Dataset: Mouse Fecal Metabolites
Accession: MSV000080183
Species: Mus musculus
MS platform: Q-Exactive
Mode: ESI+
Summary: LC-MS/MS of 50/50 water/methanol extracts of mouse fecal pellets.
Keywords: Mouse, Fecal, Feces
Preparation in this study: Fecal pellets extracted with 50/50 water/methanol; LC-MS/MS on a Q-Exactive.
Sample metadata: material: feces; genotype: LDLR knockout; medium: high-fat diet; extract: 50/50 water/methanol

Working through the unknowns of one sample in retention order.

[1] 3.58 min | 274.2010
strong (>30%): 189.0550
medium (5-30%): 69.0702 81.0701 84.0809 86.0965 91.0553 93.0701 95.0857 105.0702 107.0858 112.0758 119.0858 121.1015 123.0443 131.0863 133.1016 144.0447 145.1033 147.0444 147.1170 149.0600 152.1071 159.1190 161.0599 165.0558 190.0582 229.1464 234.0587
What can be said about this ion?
Ion formula probably C14H28NO4+. A better scan would help confirm this.
Peak formulas, by exact mass: 69.0702 C5H9+; 81.0701 C6H9+; 91.0553 C7H7+; 93.0701 C7H9+; 95.0857 C7H11+; 105.0702 C8H9+; 107.0858 C8H11+; 119.0858 C9H11+; 123.0443 C7H7O2+; 131.0863 C10H11+; 133.1016 C10H13+; 147.1170 C11H15+; 149.0600 C9H9O2+

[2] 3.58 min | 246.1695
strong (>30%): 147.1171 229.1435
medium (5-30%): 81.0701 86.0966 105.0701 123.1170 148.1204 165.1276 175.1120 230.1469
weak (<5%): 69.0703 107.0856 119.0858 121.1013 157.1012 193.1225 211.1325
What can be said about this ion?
Probably FA 12:2;O2, C12H20O4, as [M+NH4]+.
Peak formulas, by exact mass: 81.0701 C6H9+; 105.0701 C8H9+; 119.0858 C9H11+; 123.1170 C9H15+; 147.1171 C11H15+; 157.1012 C12H13+; 165.1276 C11H17O+; 175.1120 C12H15O+; 229.1435 C12H21O4+

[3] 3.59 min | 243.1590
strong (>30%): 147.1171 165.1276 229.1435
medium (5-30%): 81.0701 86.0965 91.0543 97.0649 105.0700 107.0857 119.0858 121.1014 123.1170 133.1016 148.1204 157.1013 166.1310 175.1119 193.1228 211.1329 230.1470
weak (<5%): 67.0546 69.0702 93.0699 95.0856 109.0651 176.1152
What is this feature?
By mass alone: 123.1170 C9H15+, 107.0857 C8H11+, 86.0965 C5H12N+, 81.0701 C6H9+.

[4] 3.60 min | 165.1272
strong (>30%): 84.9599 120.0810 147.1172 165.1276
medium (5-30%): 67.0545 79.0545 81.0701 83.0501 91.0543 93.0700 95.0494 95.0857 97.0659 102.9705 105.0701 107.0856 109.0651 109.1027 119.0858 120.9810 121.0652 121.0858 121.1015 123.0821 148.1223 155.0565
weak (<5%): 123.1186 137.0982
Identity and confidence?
Precursor loses H2O to 147.1172, C2H6O to 119.0858. By mass alone: 147.1172 C11H15+, 123.0821 C8H11O+, 120.0810 C8H10N+, 119.0858 C9H11+, 109.1027 C8H13+, 107.0856 C8H11+, 105.0701 C8H9+, 95.0857 C7H11+, 93.0700 C7H9+, 91.0543 C7H7+, 81.0701 C6H9+, 79.0545 C6H7+, 67.0545 C5H7+.

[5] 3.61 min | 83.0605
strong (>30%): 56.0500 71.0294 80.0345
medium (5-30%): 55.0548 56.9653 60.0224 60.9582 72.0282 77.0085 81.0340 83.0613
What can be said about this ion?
Composition C4H7N2+; not identified further. A better scan would help confirm this. Some main peaks are unassigned, so the spectrum may be mixed.

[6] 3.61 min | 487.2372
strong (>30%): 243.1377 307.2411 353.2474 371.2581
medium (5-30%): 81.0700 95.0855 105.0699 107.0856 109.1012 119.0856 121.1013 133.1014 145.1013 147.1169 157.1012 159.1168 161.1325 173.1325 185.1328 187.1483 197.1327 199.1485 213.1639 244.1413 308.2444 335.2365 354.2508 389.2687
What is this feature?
By mass alone: 157.1012 C12H13+, 147.1169 C11H15+, 145.1013 C11H13+, 133.1014 C10H13+, 119.0856 C9H11+, 109.1012 C8H13+, 107.0856 C8H11+, 105.0699 C8H9+, 81.0700 C6H9+.

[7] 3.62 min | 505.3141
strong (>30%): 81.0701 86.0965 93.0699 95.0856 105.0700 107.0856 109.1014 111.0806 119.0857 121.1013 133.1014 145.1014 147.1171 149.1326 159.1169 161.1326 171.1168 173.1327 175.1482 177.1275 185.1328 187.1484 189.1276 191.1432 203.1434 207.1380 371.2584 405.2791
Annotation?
By mass alone: 161.1326 C12H17+, 149.1326 C11H17+, 147.1171 C11H15+, 145.1014 C11H13+, 133.1014 C10H13+, 119.0857 C9H11+, 109.1014 C8H13+, 107.0856 C8H11+, 105.0700 C8H9+, 95.0856 C7H11+, 93.0699 C7H9+, 86.0965 C5H12N+, 81.0701 C6H9+.

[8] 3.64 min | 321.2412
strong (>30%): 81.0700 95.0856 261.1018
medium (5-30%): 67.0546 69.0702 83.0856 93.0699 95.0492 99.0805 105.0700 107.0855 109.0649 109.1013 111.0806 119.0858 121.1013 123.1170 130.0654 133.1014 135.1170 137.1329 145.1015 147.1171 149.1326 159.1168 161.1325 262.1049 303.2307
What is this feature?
Composition C20H33O3+; not identified further.
Peak formulas, by exact mass: 67.0546 C5H7+; 69.0702 C5H9+; 81.0700 C6H9+; 83.0856 C6H11+; 93.0699 C7H9+; 95.0492 C6H7O+; 95.0856 C7H11+; 99.0805 C6H11O+; 105.0700 C8H9+; 107.0855 C8H11+; 109.0649 C7H9O+; 109.1013 C8H13+; 111.0806 C7H11O+; 119.0858 C9H11+; 123.1170 C9H15+; 133.1014 C10H13+; 135.1170 C10H15+; 137.1329 C10H17+; 145.1015 C11H13+; 147.1171 C11H15+; 149.1326 C11H17+; 159.1168 C12H15+; 161.1325 C12H17+; 303.2307 C20H31O2+

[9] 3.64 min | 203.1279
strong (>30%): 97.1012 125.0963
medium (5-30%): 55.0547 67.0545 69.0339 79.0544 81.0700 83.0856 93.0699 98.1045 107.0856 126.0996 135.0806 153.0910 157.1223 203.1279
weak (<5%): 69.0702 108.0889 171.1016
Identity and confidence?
Tentatively COC(=O)CCCCCCCC(=O)O (C10H18O4, [M+H]+).
Ranked candidates for C10H18O4 [M+H]+: COC(=O)CCCCCCCC(=O)O 66%; Sebacic acid, O=C(O)CCCCCCCCC(=O)O 9%; none of these 25%
Peak formulas, by exact mass: 55.0547 C4H7+; 67.0545 C5H7+; 69.0339 C4H5O+; 69.0702 C5H9+; 79.0544 C6H7+; 81.0700 C6H9+; 83.0856 C6H11+; 93.0699 C7H9+; 97.1012 C7H13+; 107.0856 C8H11+; 125.0963 C8H13O+; 135.0806 C9H11O+; 153.0910 C9H13O2+; 157.1223 C9H17O2+; 203.1279 precursor

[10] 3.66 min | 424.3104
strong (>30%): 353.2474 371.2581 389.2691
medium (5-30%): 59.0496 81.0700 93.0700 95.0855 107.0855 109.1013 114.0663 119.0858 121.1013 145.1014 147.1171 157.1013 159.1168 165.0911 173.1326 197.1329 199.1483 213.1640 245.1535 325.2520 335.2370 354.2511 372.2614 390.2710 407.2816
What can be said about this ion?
Likely 3-alpha-7-beta-12-keto, CC(CCC(=O)O)C1CCC2C3C(O)CC4CC(O)CCC4(C)C3CC(=O)C12C or a close isomer (C24H38O5, [M+NH4]+).
Ranked candidates for C24H38O5 [M+NH4]+: 3-alpha-7-beta-12-keto, CC(CCC(=O)O)C1CCC2C3C(O)CC4CC(O)CCC4(C)C3CC(=O)C12C 46%; CC(CCC(=O)O)C1CCC2C3C(=O)C(O)C4CC(O)CCC4(C)C3CCC12C 5%; 3alpha,12beta-Dihydroxy-11-oxo-5beta-cholan-24-oic Acid, CC(CCC(=O)O)C1CCC2C3CCC4CC(O)CCC4(C)C3C(=O)C(O)C12C 4%; CC(CCC(=O)O)C1CCC2C3OC(=O)CC4CC(O)CCC4(C)C3CCC12C 3%; CC(CCC(=O)O)C1CC(=O)C2C3CCC4CC(O)CCC4(C)C3CC(O)C12C 3%; none of these 39%
Peak formulas, by exact mass: 59.0496 C3H7O+; 81.0700 C6H9+; 93.0700 C7H9+; 95.0855 C7H11+; 107.0855 C8H11+; 109.1013 C8H13+; 119.0858 C9H11+; 145.1014 C11H13+; 147.1171 C11H15+; 157.1013 C12H13+; 159.1168 C12H15+; 165.0911 C10H13O2+; 173.1326 C13H17+; 197.1329 C15H17+; 199.1483 C15H19+; 213.1640 C16H21+; 325.2520 C23H33O+; 335.2370 C24H31O+; 353.2474 C24H33O2+; 371.2581 C24H35O3+; 389.2691 C24H37O4+; 407.2816 C24H39O5+

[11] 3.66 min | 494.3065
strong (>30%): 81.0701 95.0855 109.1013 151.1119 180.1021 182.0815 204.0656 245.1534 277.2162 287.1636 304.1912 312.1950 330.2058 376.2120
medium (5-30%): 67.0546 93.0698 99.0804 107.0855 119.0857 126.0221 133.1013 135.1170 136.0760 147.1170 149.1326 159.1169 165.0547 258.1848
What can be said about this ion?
Ion formula probably C27H44NO7+. A better scan would help confirm this.
Peak formulas, by exact mass: 67.0546 C5H7+; 81.0701 C6H9+; 93.0698 C7H9+; 95.0855 C7H11+; 99.0804 C6H11O+; 107.0855 C8H11+; 109.1013 C8H13+; 119.0857 C9H11+; 133.1013 C10H13+; 135.1170 C10H15+; 136.0760 C8H10NO+; 147.1170 C11H15+; 149.1326 C11H17+; 151.1119 C10H15O+; 159.1169 C12H15+; 165.0547 C9H9O3+; 180.1021 C10H14NO2+; 182.0815 C9H12NO3+; 204.0656 C11H10NO3+; 245.1534 C16H21O2+; 258.1848 C17H24NO+; 277.2162 C18H29O2+; 287.1636 C18H23O3+; 304.1912 C18H26NO3+; 330.2058 C20H28NO3+; 376.2120 C21H30NO5+

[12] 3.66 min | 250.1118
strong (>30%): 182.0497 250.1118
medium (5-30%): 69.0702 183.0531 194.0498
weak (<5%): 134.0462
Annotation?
Tentatively N-(3-methylbut-2-enyl)-2-methylsulfanyl-7H-purin-6-amine, CSc1nc(NCC=C(C)C)c2[nH]cnc2n1 (C11H15N5S, [M+H]+).
Ranked candidates for C11H15N5S [M+H]+: N-(3-methylbut-2-enyl)-2-methylsulfanyl-7H-purin-6-amine, CSc1nc(NCC=C(C)C)c2[nH]cnc2n1 62%; none of these 38%
Peak formulas, by exact mass: 69.0702 C5H9+; 182.0497 C6H8N5S+; 194.0498 C7H8N5S+; 250.1118 precursor

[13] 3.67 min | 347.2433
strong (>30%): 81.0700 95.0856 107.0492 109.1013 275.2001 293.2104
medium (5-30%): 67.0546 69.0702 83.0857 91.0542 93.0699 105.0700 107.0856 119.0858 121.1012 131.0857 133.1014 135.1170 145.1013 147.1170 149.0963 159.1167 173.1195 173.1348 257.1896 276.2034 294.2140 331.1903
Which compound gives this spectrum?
Likely formula C18H34O6 ([M+H]+, ion C18H35O6+).
Ranked candidates for C18H34O6 [M+H]+: Phloionic acid, O=C(O)CCCCCCCC(O)C(O)CCCCCCCC(=O)O 30%; none of these 70%
Peak formulas, by exact mass: 67.0546 C5H7+; 69.0702 C5H9+; 81.0700 C6H9+; 83.0857 C6H11+; 91.0542 C7H7+; 93.0699 C7H9+; 95.0856 C7H11+; 105.0700 C8H9+; 107.0492 C7H7O+; 107.0856 C8H11+; 109.1013 C8H13+; 119.0858 C9H11+; 131.0857 C10H11+; 133.1014 C10H13+; 135.1170 C10H15+; 145.1013 C11H13+; 147.1170 C11H15+; 149.0963 C10H13O+; 159.1167 C12H15+; 257.1896 C18H25O+; 275.2001 C18H27O2+; 293.2104 C18H29O3+

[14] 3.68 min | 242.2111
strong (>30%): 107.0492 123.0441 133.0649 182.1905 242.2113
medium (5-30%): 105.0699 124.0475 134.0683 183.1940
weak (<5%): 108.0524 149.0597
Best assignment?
Likely formula C14H27NO2 ([M+H]+, ion C14H28NO2+).

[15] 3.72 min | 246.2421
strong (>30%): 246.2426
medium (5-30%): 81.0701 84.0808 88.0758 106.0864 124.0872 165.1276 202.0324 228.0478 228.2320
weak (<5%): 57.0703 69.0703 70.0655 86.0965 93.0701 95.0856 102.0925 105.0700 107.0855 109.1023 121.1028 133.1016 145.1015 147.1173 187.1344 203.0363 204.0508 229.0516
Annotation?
Ion formula probably C14H32NO2+.
